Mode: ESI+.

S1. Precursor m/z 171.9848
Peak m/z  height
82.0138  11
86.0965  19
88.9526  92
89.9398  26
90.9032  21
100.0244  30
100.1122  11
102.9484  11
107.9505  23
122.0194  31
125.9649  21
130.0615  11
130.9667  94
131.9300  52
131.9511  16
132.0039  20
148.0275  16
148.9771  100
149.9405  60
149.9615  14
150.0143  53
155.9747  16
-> Reads as inorganic or metal-containing ion. (p = 0.80). Elutes at 503 s.

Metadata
Source: Homo sapiens
Mass spectrometer: Q Exactive
Study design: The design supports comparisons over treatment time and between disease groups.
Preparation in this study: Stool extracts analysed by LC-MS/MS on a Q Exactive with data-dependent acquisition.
This injection: material: feces; time: last week; clinical group: ulcerative colitis
Title: Untargeted Metabolomics Samples UCSD
Accession: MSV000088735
